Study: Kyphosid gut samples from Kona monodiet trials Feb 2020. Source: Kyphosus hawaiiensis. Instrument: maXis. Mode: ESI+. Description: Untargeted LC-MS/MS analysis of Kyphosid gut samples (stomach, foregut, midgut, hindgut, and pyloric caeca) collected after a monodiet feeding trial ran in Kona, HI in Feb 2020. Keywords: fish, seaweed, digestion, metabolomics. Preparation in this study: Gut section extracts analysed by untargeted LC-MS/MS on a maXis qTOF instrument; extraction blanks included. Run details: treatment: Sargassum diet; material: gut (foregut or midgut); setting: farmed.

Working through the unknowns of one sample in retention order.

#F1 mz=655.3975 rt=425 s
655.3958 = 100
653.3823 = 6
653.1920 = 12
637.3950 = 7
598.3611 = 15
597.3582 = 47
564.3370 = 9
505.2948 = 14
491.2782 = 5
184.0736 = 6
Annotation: Formula candidates: C40H56NaO6+, score 0.09.

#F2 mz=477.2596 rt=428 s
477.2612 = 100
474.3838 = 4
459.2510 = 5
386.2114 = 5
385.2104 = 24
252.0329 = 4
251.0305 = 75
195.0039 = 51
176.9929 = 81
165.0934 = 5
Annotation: A weak lead: LPG O-15:1, C21H43O8P, [M+Na]+.

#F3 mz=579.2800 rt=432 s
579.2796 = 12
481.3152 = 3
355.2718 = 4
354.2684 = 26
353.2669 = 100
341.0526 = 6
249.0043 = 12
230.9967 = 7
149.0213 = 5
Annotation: Fragment formulas: 249.0043 C6H10NaO7S+, 230.9967 C8H7O6S+. Probably SQMG 16:0, C25H48O11S, as [M+Na]+. Estimated probability 0.73.

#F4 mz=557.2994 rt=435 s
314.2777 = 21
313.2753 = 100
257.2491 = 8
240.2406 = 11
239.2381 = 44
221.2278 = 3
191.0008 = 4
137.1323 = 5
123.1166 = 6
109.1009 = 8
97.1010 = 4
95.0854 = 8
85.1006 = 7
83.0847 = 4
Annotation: Fragments: 239.2381 C16H31O+, 109.1009 C8H13+, 95.0854 C7H11+. Ion formula C25H49O11S+; adduct and structure open.

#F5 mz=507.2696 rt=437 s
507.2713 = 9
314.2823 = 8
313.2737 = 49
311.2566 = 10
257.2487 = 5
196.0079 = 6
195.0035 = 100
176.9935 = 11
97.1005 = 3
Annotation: Fragment formulas: 313.2737 C19H37O3+, 195.0035 C3H9NaO6P+. Probably LPG 16:0, C22H45O9P, as [M+Na]+. Estimated probability 0.85.

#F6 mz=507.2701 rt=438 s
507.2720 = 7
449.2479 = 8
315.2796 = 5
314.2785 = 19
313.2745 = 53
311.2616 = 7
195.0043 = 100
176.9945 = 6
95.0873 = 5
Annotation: Probably LPG 16:0, C22H45O9P, as [M+Na]+. Estimated probability 0.84.

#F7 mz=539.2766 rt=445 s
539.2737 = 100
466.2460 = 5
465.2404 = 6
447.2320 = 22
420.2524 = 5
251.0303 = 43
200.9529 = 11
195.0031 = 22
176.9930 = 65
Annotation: Peaks explained: 195.0031 C3H9NaO6P+, 176.9930 C3H7NaO5P+. Ion formula probably C26H45NaO8P+. Estimated probability 0.70.

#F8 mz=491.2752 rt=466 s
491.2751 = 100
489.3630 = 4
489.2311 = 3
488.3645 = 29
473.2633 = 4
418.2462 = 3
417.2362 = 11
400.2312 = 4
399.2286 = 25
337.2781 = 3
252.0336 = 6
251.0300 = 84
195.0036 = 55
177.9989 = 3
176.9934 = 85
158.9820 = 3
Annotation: Peaks explained: 473.2633 C22H43NaO7P+, 417.2362 C19H39NaO6P+, 195.0036 C3H9NaO6P+. Ion formula C22H45NaO8P+; adduct and structure open. Estimated probability 0.98.

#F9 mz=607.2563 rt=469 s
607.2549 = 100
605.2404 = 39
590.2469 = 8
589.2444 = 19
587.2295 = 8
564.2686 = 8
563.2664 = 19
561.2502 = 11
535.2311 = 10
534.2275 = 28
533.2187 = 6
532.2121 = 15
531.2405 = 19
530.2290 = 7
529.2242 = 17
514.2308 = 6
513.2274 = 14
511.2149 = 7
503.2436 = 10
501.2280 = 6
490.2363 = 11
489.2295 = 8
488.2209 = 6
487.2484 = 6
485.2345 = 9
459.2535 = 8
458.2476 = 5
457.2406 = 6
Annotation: Fragment formulas: 589.2444 C35H33N4O5+, 563.2664 C34H35N4O4+, 534.2275 C34H32NO5+, 532.2121 C34H30NO5+, 531.2405 C33H31N4O3+, 529.2242 C33H29N4O3+. Likely formula C35H34N4O6 ([M+H]+, ion C35H35N4O6+). Estimated probability 0.98.
Structure candidates for C35H34N4O6 [M+H]+, most likely first: C=Cc1c(C)c2cc3nc(cc4[nH]c(cc5nc(cc1[nH]2)C(C)=C5CCC(=O)O)c(C)c4C=CC(=O)O)C(CCC(=O)O)=C3C (0.29) | C=CC1=C(C)C2=NC1=CC1=NC(=CC3=NC(=C(CC(=O)OC)C4=NC(=C2)C(C)=C4CCC(=O)O)C(C(=O)O)=C3C)C(CC)=C1C (in silico) (0.05) | something else (0.66)

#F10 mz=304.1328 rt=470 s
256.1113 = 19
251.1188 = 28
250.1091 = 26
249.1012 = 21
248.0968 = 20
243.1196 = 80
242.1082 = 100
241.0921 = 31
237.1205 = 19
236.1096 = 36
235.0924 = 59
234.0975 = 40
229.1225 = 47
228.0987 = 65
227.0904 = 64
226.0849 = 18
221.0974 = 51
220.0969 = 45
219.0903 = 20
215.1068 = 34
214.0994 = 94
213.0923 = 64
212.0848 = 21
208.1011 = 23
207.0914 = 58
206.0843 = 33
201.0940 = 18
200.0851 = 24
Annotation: Reads as calcium adduct ion (CaC12H23N3O2Na+). Estimated probability 0.52.

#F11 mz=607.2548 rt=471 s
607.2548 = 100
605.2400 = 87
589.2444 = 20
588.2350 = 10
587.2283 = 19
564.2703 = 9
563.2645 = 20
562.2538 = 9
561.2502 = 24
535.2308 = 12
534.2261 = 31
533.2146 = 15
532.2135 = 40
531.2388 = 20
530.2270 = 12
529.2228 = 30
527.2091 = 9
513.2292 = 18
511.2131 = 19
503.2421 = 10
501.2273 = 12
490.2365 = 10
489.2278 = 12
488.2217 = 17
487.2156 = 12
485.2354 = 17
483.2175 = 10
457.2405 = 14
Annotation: Fragment formulas: 534.2261 C34H32NO5+, 532.2135 C34H30NO5+. Likely formula C35H34N4O6 ([M+H]+, ion C35H35N4O6+). Estimated probability 0.98.
Structure candidates for C35H34N4O6 [M+H]+, most likely first: C=Cc1c(C)c2cc3nc(cc4[nH]c(cc5nc(cc1[nH]2)C(C)=C5CCC(=O)O)c(C)c4C=CC(=O)O)C(CCC(=O)O)=C3C (0.29) | C=CC1=C(C)C2=NC1=CC1=NC(=CC3=NC(=C(CC(=O)OC)C4=NC(=C2)C(C)=C4CCC(=O)O)C(C(=O)O)=C3C)C(CC)=C1C (in silico) (0.05) | something else (0.66)

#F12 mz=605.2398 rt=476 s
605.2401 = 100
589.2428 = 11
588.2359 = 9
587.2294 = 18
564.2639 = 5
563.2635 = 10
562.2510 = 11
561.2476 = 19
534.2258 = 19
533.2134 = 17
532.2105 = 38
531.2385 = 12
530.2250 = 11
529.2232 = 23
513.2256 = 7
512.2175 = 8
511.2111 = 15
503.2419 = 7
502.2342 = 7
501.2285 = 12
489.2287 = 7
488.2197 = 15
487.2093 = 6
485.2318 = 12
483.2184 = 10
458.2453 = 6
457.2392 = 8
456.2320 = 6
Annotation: Fragments: 532.2105 C34H30NO5+, 529.2232 C33H29N4O3+. Likely formula C35H32N4O6 ([M+H]+, ion C35H33N4O6+). Estimated probability 0.75.
Structure candidates for C35H32N4O6 [M+H]+, most likely first: C=Cc1c(C)c2cc3nc(c4c5[nH]c(cc6nc(cc1[nH]2)C(C)=C6CC)c(C)c5C(=O)C4(O)C(=O)OC)C(C=CC(=O)O)=C3C (0.16) | C=CC1=C(C)C2=CC3=NC(=CC4=NC(=CC5=NC(=CC1=N2)C(C)=C5CCC(=O)O)C(CCC(=O)O)=C4C)C(C)=C3C=CC(=O)O (in silico) (0.08) | something else (0.76)

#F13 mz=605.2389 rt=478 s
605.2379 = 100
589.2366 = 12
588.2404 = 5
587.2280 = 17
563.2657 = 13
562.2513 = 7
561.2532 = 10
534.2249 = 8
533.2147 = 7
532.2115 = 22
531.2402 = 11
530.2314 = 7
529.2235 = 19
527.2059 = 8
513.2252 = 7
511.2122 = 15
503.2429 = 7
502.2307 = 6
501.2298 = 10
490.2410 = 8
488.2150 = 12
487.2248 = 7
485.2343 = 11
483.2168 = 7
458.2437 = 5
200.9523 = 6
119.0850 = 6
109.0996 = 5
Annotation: Fragment formulas: 587.2280 C35H31N4O5+, 532.2115 C34H30NO5+, 531.2402 C33H31N4O3+, 529.2235 C33H29N4O3+. Likely formula C35H32N4O6 ([M+H]+, ion C35H33N4O6+). Estimated probability 0.73.
Structure candidates for C35H32N4O6 [M+H]+, most likely first: C=Cc1c(C)c2cc3nc(c4c5[nH]c(cc6nc(cc1[nH]2)C(C)=C6CC)c(C)c5C(=O)C4(O)C(=O)OC)C(C=CC(=O)O)=C3C (0.16) | C=CC1=C(C)C2=CC3=NC(=CC4=NC(=CC5=NC(=CC1=N2)C(C)=C5CCC(=O)O)C(CCC(=O)O)=C4C)C(C)=C3C=CC(=O)O (in silico) (0.08) | something else (0.76)

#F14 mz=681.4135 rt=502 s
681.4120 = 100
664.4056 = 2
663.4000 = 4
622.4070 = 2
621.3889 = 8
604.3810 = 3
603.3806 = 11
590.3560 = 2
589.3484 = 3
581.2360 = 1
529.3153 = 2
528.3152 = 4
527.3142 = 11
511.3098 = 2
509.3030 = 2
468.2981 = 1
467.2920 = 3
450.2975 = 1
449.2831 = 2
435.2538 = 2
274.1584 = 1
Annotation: Assigned ions: 663.4000 C42H56NaO5+, 621.3889 C40H54NaO4+. [M+Na]+ of C42H58O6, probably Fucoxanthin, CC(=O)OC1CC(C)(C)C(=C=CC(C)=CC=CC(C)=CC=CC=C(C)C=CC=C(C)C(=O)CC23OC2(C)CC(O)CC3(C)C)C(C)(O)C1. Estimated probability 0.80.
Structure candidates for C42H58O6 [M+Na]+, most likely first: Fucoxanthin, CC(=O)OC1CC(C)(C)C(=C=CC(C)=CC=CC(C)=CC=CC=C(C)C=CC=C(C)C(=O)CC23OC2(C)CC(O)CC3(C)C)C(C)(O)C1 (0.80) | CC(=O)OC1CC(C)(C)C2(C=CC(C)=CC=CC(C)=CC=CC=C(C)C=CC=C(C)C(=O)CC34OC3(C)CC(O)CC4(C)C)OC2(C)C1 (0.03) | something else (0.17)

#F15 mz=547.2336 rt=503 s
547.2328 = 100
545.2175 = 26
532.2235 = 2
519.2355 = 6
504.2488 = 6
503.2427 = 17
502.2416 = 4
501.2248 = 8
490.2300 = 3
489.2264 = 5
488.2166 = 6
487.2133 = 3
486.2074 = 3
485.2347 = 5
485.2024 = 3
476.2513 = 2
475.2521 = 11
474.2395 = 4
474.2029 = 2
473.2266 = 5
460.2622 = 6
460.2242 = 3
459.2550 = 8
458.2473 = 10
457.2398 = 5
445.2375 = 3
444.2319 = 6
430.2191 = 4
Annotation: Neutral losses: CO to 519.2355, CO2 to 503.2427, CH2O2 to 501.2248.
